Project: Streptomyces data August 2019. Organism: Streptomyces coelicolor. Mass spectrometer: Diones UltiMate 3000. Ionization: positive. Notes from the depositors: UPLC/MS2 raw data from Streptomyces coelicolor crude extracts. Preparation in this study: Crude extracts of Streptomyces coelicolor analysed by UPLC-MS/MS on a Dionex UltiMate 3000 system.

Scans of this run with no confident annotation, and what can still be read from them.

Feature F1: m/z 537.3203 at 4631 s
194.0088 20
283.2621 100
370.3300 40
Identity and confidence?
Likely formula C29H48N2O3S2 ([M+H]+, ion C29H49N2O3S2+). Confidence 0.72.
Annotated peaks: 194.0088 C9H8NS2+; 283.2621 C18H35O2+; 370.3300 C22H44NO3+
Structure candidates for C29H48N2O3S2 [M+H]+, most likely first: CCCCCCCCCCCCCCCC(=O)OCCN(CCO)CCSc1nc2ccccc2s1 (in silico) 0.23; something else 0.77

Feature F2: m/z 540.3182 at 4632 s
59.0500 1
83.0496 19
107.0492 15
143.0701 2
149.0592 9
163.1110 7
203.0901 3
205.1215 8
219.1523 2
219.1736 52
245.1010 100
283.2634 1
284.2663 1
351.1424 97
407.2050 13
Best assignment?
Likely formula C28H42O9 ([M+NH4]+, ion C28H46NO9+). Confidence 0.81.
Annotated peaks: 83.0496 C5H7O+; 107.0492 C7H7O+; 149.0592 C9H9O2+; 163.1110 C11H15O+; 205.1215 C13H17O2+; 219.1736 C15H23O+; 245.1010 C11H17O6+; 351.1424 C18H23O7+; 407.2050 C22H31O7+
Structure candidates for C28H42O9 [M+NH4]+, most likely first: CC(=O)OCC(COC(C)=O)(COC(C)=O)COC(=O)CCc1cc(C(C)(C)C)c(O)c(C(C)(C)C)c1 (in silico) 0.20; something else 0.80

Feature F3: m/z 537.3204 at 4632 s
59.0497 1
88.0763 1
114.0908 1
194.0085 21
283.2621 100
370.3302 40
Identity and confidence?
Likely formula C29H48N2O3S2 ([M+H]+, ion C29H49N2O3S2+). Confidence 0.72.
Annotated peaks: 194.0085 C9H8NS2+; 283.2621 C18H35O2+; 370.3302 C22H44NO3+
Structure candidates for C29H48N2O3S2 [M+H]+, most likely first: CCCCCCCCCCCCCCCC(=O)OCCN(CCO)CCSc1nc2ccccc2s1 (in silico) 0.23; something else 0.77

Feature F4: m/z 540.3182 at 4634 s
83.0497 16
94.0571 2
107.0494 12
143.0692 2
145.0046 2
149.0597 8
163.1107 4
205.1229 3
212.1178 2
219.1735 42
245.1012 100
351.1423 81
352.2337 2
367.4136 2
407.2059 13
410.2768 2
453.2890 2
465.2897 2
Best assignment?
Likely formula C28H42O9 ([M+NH4]+, ion C28H46NO9+). Confidence 0.81.
Annotated peaks: 83.0497 C5H7O+; 107.0494 C7H7O+; 149.0597 C9H9O2+; 219.1735 C15H23O+; 245.1012 C11H17O6+; 351.1423 C18H23O7+; 407.2059 C22H31O7+
Structure candidates for C28H42O9 [M+NH4]+, most likely first: CC(=O)OCC(COC(C)=O)(COC(C)=O)COC(=O)CCc1cc(C(C)(C)C)c(O)c(C(C)(C)C)c1 (in silico) 0.20; something else 0.80

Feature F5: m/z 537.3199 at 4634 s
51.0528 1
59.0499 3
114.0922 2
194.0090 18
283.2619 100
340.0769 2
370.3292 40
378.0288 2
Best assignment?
Likely formula C29H48N2O3S2 ([M+H]+, ion C29H49N2O3S2+). Confidence 0.72.
Annotated peaks: 194.0090 C9H8NS2+; 283.2619 C18H35O2+; 370.3292 C22H44NO3+
Structure candidates for C29H48N2O3S2 [M+H]+, most likely first: CCCCCCCCCCCCCCCC(=O)OCCN(CCO)CCSc1nc2ccccc2s1 (in silico) 0.23; something else 0.77

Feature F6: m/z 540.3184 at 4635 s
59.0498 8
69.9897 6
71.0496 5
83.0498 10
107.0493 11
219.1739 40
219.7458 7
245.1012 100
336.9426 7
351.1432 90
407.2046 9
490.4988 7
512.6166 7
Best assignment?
Likely formula C28H42O9 ([M+NH4]+, ion C28H46NO9+). Confidence 0.79.
Annotated peaks: 59.0498 C3H7O+; 71.0496 C4H7O+; 83.0498 C5H7O+; 107.0493 C7H7O+; 219.1739 C15H23O+; 245.1012 C11H17O6+; 351.1432 C18H23O7+; 407.2046 C22H31O7+
Structure candidates for C28H42O9 [M+NH4]+, most likely first: CC(=O)OCC(COC(C)=O)(COC(C)=O)COC(=O)CCc1cc(C(C)(C)C)c(O)c(C(C)(C)C)c1 (in silico) 0.20; something else 0.80

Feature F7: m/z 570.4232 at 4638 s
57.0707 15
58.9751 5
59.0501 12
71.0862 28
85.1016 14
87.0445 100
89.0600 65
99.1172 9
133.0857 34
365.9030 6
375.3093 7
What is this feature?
Tentatively CCCCCCCCCCOCCOCCOCCOCCOCCOCCOCCOCCOC(C)=O or a related isomer (C28H56O10, [M+NH4]+). Class: Carboxylic acids and derivatives. Confidence 0.62.
Annotated peaks: 57.0707 C4H9+; 71.0862 C5H11+; 85.1016 C6H13+; 87.0445 C4H7O2+; 89.0600 C4H9O2+; 99.1172 C7H15+; 133.0857 C6H13O3+; 375.3093 C21H43O5+
Structure candidates for C28H56O10 [M+NH4]+, most likely first: CCCCCCCCCCOCCOCCOCCOCCOCCOCCOCCOCCOC(C)=O 0.62; something else 0.38

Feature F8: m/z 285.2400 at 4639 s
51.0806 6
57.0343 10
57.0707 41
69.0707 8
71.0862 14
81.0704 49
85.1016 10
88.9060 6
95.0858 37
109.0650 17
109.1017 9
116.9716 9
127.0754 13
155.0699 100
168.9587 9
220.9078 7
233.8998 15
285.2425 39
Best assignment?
Likely formula C17H32O3 ([M+H]+, ion C17H33O3+). Confidence 0.73.
Annotated peaks: 57.0343 C3H5O+; 57.0707 C4H9+; 69.0707 C5H9+; 71.0862 C5H11+; 81.0704 C6H9+; 85.1016 C6H13+; 95.0858 C7H11+; 109.0650 C7H9O+; 109.1017 C8H13+; 127.0754 C7H11O2+; 285.2425 precursor

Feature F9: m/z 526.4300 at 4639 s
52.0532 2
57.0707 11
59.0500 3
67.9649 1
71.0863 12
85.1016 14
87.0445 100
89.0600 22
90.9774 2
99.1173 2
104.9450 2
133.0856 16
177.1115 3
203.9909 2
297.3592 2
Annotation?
Best ion formula, uncertain: C27H60NO8+. Confidence 0.51.
Annotated peaks: 57.0707 C4H9+; 71.0863 C5H11+; 85.1016 C6H13+; 87.0445 C4H7O2+
Structure candidates for C27H56O8 [M+NH4]+, most likely first: CCCCCCCCCCCCCOCCOCCOCCOCCOCCOCCOCCO 0.13; something else 0.87

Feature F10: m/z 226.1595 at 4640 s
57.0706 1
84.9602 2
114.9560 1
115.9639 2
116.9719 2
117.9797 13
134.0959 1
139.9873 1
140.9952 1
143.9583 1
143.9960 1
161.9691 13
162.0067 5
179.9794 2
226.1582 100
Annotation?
Fragments with one fitting formula: 134.0959 C9H12N+. Formula: undetermined. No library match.

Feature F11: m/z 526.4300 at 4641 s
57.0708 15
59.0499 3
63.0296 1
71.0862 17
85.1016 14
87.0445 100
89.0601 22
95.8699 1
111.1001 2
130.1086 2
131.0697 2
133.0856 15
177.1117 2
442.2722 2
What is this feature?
Tentatively CCCCCCCCCCCCCOCCOCCOCCOCCOCCOCCOCCO or a related isomer (C27H56O8, [M+NH4]+). Class: Organooxygen compounds. A better scan would help confirm this. Confidence 0.60.
Annotated peaks: 71.0862 C5H11+; 85.1016 C6H13+; 87.0445 C4H7O2+
Structure candidates for C27H56O8 [M+NH4]+, most likely first: CCCCCCCCCCCCCOCCOCCOCCOCCOCCOCCOCCO 0.60; CC(C)CCCCCCCCCCOCCOCCOCCOCCOCCOCCOCCO 0.03; something else 0.37

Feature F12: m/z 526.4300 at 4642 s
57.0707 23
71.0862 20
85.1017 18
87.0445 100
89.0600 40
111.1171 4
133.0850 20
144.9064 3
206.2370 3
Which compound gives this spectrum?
Best ion formula, uncertain: C27H60NO8+. Confidence 0.63.
Annotated peaks: 57.0707 C4H9+; 71.0862 C5H11+; 85.1017 C6H13+; 87.0445 C4H7O2+; 111.1171 C8H15+
Structure candidates for C27H56O8 [M+NH4]+, most likely first: CCCCCCCCCCCCCOCCOCCOCCOCCOCCOCCOCCO 0.42; something else 0.58

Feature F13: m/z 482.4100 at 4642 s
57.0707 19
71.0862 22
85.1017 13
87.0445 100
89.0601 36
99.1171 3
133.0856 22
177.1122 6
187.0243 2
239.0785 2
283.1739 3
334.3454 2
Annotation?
Fragments with one fitting formula: 89.0601 C4H9O2+, 87.0445 C4H7O2+, 85.1017 C6H13+, 71.0862 C5H11+. Often a marker: 89.0601 (polyethylene glycol unit); isomers are possible. Formula: undetermined. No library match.

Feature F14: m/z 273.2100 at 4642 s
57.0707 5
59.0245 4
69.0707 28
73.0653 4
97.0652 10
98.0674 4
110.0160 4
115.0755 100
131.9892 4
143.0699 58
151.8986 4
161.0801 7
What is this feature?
Fragments with one fitting formula: 69.0707 C5H9+. Formula: undetermined. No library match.

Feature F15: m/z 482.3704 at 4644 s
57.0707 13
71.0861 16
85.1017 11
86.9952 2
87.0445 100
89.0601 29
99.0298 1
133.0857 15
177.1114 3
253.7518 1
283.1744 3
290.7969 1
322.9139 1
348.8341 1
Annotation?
Tentatively CCCCCCCCCCOCCOCCOCCOCCOCCOCCOC(C)=O or a related isomer (C24H48O8, [M+NH4]+). Confidence 0.69.
Annotated peaks: 57.0707 C4H9+; 71.0861 C5H11+; 85.1017 C6H13+; 87.0445 C4H7O2+; 89.0601 C4H9O2+; 133.0857 C6H13O3+
Structure candidates for C24H48O8 [M+NH4]+, most likely first: CCCCCCCCCCOCCOCCOCCOCCOCCOCCOC(C)=O 0.69; something else 0.31

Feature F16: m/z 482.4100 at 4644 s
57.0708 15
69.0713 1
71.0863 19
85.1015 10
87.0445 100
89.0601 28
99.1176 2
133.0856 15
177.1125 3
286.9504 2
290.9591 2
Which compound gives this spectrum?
Fragments with one fitting formula: 89.0601 C4H9O2+, 87.0445 C4H7O2+, 85.1015 C6H13+, 71.0863 C5H11+. Often a marker: 89.0601 (polyethylene glycol unit); isomers are possible. Formula: undetermined. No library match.

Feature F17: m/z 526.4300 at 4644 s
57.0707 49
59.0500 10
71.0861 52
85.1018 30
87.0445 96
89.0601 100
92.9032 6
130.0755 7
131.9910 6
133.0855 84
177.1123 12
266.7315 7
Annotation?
Tentatively CCCCCCCCCCCCCOCCOCCOCCOCCOCCOCCOCCO or a related isomer (C27H56O8, [M+NH4]+). Class: Organooxygen compounds. Confidence 0.67.
Annotated peaks: 57.0707 C4H9+; 59.0500 C3H7O+; 71.0861 C5H11+; 85.1018 C6H13+; 87.0445 C4H7O2+
Structure candidates for C27H56O8 [M+NH4]+, most likely first: CCCCCCCCCCCCCOCCOCCOCCOCCOCCOCCOCCO 0.67; CC(C)CCCCCCCCCCOCCOCCOCCOCCOCCOCCOCCO 0.04; something else 0.29

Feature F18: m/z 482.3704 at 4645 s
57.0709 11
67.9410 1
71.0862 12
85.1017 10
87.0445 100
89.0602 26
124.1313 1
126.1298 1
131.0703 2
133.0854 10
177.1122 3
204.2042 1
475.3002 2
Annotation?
Tentatively CCCCCCCCCCOCCOCCOCCOCCOCCOCCOC(C)=O or a related isomer (C24H48O8, [M+NH4]+). Confidence 0.69.
Annotated peaks: 71.0862 C5H11+; 85.1017 C6H13+; 87.0445 C4H7O2+; 89.0602 C4H9O2+; 133.0854 C6H13O3+
Structure candidates for C24H48O8 [M+NH4]+, most likely first: CCCCCCCCCCOCCOCCOCCOCCOCCOCCOC(C)=O 0.69; something else 0.31

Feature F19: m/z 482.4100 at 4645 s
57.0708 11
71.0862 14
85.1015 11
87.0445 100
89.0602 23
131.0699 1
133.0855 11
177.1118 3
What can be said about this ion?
Fragments with one fitting formula: 89.0602 C4H9O2+, 87.0445 C4H7O2+, 85.1015 C6H13+, 71.0862 C5H11+. Often a marker: 89.0602 (polyethylene glycol unit); isomers are possible. Formula: undetermined. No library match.
